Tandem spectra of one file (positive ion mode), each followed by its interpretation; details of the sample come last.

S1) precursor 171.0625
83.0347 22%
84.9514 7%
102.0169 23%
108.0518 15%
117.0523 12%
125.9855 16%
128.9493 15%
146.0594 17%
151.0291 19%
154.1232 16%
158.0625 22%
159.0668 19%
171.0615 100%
Best ion formula, uncertain: C6H12NaO4+. This ion alone may not settle the call. tR 0.7 min.

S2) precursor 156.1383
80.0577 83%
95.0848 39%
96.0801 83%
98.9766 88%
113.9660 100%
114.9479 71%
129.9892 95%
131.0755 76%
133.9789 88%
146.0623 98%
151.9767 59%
Best ion formula, uncertain: C9H18NO+. tR 1.2 min.

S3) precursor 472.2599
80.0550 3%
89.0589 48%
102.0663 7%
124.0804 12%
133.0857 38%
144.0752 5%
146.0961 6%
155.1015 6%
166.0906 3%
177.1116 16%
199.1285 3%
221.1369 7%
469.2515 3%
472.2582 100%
Formula: undetermined. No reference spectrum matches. tR 2.5 min.

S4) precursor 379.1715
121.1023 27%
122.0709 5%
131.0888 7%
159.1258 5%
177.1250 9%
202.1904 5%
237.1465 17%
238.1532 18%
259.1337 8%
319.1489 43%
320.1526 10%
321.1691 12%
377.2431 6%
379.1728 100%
The ion is C18H28NaO7+. A better scan would help confirm this. tR 3.0 min.

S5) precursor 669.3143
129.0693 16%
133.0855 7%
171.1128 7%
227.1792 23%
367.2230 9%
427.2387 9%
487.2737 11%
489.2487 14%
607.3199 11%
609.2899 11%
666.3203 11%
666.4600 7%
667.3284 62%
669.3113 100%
Mass differences fit C2H4O2 to 609.2899, C6H12O6 to 489.2487. Formula: undetermined. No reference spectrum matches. tR 3.6 min.

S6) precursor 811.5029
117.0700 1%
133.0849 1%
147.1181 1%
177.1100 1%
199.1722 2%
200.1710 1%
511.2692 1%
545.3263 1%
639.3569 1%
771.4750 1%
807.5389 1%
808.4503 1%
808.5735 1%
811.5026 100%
Best ion formula, uncertain: C38H76NaO16+. tR 3.6 min.

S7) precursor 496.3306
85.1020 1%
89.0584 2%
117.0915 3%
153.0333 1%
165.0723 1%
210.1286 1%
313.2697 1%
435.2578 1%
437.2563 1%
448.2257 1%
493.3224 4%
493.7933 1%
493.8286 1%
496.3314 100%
Mass differences fit C3H9N to 437.2563. Formula: undetermined. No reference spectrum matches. tR 4.0 min.

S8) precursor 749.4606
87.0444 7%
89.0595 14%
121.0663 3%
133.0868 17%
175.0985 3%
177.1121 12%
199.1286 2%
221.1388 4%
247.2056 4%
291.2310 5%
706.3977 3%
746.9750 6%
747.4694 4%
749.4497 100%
Formula: undetermined. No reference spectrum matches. tR 4.1 min.

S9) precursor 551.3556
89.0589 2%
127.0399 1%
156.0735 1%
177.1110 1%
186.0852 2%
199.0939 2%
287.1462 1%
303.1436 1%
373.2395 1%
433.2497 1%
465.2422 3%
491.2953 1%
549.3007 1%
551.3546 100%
Best ion formula, uncertain: C31H51O8+. A better scan would help confirm this. tR 4.5 min.

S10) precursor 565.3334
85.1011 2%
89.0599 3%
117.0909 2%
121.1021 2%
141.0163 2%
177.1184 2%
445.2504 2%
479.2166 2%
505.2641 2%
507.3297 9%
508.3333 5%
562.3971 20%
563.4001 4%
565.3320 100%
Best ion formula, uncertain: C29H50NaO9+. A better scan would help confirm this. tR 4.5 min.

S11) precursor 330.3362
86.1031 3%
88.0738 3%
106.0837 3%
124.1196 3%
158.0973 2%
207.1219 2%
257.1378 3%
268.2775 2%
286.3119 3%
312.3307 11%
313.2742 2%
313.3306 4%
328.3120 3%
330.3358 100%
Best ion formula, uncertain: C20H44NO2+. tR 5.2 min.

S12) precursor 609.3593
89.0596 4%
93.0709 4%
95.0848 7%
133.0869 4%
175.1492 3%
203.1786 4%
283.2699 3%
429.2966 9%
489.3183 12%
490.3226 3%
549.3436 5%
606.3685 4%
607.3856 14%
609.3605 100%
Best ion formula, uncertain: C33H53O10+. A better scan would help confirm this. tR 5.2 min.

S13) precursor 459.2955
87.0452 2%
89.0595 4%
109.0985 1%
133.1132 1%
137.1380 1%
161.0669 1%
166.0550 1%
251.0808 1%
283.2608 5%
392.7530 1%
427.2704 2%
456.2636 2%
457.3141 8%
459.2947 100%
Mass differences fit CH4O to 427.2704. Formula: undetermined. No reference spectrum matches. tR 5.3 min.

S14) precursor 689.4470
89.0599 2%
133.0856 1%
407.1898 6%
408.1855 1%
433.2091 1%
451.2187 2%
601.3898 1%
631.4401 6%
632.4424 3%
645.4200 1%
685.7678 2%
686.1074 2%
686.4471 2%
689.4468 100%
Tentatively CCCCCCCCCCCCCCCC(=O)OCCOCCOCCOCCOCCOCCOCCOCCOCC(=O)O or a related isomer (C34H66O12, [M+Na]+). Estimated probability 0.69. tR 5.5 min.
Chance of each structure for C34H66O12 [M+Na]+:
- CCCCCCCCCCCCCCCC(=O)OCCOCCOCCOCCOCCOCCOCCOCCOCC(=O)O 0.69
- other 0.31
Peaks:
- m/z 689.4468 precursor
- m/z 601.3898 C30H58NaO10+ (C4H8O2 lost)
- m/z 451.2187 C20H35O11+
- m/z 133.0856 C6H13O3+
- m/z 89.0599 C4H9O2+

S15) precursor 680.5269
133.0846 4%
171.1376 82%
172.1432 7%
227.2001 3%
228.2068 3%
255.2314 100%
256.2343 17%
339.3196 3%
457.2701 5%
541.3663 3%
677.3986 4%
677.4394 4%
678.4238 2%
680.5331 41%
C36H74NO10+; most likely C36H70O10 as [M+NH4]+. No structure assigned. A better scan would help confirm this. Estimated probability 0.80. tR 7.0 min.
Chance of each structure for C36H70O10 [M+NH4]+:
- CCCCCCCCCCCC(=O)OCCOCCOCCOCCOCCOCCOCCOC(=O)CCCCCCCCC 0.36
- CCCCCCCCCCCCCC(=O)OCCOCCOCCOCCOCCOCCOCCOC(=O)CCCCCCC (in silico) 0.05
- other 0.59
Peaks:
- m/z 680.5331 precursor
- m/z 255.2314 C16H31O2+
- m/z 171.1376 C10H19O2+

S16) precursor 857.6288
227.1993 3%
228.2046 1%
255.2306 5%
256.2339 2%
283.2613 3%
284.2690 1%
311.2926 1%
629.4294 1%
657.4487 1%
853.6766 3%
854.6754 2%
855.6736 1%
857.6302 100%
Tentatively CCCCCCCCCCCCCCCC(=O)OCCOCCOCCOCCOCCOCCOCCOCCOCCOC(=O)CCCCCCCCCCC or a related isomer (C46H90O12, [M+Na]+). Estimated probability 0.58. tR 8.1 min.
Chance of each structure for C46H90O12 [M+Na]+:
- CCCCCCCCCCCCCCCC(=O)OCCOCCOCCOCCOCCOCCOCCOCCOCCOC(=O)CCCCCCCCCCC 0.58
- CCCCCCCCCCCCCCCCCC(=O)OCCOCCOCCOCCOCCOCCOCCOCCOCCOC(=O)CCCCCCCCC 0.05
- other 0.37
Peaks:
- m/z 857.6302 precursor
- m/z 311.2926 C20H39O2+
- m/z 283.2613 C18H35O2+
- m/z 255.2306 C16H31O2+
- m/z 227.1993 C14H27O2+

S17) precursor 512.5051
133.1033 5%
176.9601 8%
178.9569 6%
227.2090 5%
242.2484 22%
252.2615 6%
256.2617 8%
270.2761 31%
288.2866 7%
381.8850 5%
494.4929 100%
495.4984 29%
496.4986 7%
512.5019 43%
C32H66NO3+; most likely C32H65NO3 as [M+H]+. No structure assigned. Likely class: Sphingolipids. Estimated probability 0.92. tR 8.2 min.
Peaks:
- m/z 512.5019 precursor
- m/z 494.4929 C32H64NO2+ (H2O lost)
- m/z 256.2617 C16H34NO+
- m/z 242.2484 C15H32NO+

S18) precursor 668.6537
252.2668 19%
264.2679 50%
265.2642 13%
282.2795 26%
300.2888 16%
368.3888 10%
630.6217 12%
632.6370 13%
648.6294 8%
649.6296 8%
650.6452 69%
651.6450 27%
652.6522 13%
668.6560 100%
Likely the lipid Cer 42:0;O3 (C42H85NO4, [M+H]+). Estimated probability 0.72. tR 8.3 min.
Peaks:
- m/z 668.6560 precursor
- m/z 650.6452 C42H84NO3+ (H2O lost)
- m/z 632.6370 C42H82NO2+ (2 H2O lost)
- m/z 368.3888 C24H50NO+
- m/z 300.2888 C18H38NO2+
- m/z 282.2795 C18H36NO+
- m/z 264.2679 C18H34N+
- m/z 252.2668 C17H34N+

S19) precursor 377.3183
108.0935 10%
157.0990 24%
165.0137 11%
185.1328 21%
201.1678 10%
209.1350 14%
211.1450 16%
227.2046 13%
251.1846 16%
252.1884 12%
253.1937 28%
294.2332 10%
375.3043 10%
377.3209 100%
Best ion formula, uncertain: C28H41+. A better scan would help confirm this. tR 8.6 min.

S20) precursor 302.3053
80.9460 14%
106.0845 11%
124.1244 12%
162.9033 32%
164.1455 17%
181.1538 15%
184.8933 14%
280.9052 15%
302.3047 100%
Best ion formula, uncertain: C18H40NO2+. tR 12.1 min.

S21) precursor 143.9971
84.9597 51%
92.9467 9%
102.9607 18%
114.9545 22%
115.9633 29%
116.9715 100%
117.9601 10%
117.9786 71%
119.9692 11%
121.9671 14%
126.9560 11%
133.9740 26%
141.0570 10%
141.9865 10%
Reads as inorganic or metal-containing ion. Estimated probability 0.80. tR 12.7 min.

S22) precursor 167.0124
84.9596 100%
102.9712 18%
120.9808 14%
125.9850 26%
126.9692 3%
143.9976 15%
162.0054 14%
Reads as inorganic or metal-containing ion. Estimated probability 0.80. tR 12.7 min.

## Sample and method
Source: Homo sapiens
MS platform: maXis
Study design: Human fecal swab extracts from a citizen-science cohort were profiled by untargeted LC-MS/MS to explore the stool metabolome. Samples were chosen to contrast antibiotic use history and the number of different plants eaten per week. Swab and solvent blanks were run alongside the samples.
Material: feces (swab extract)
Extract: 90% ethanol
Project: AMG 500 09202016
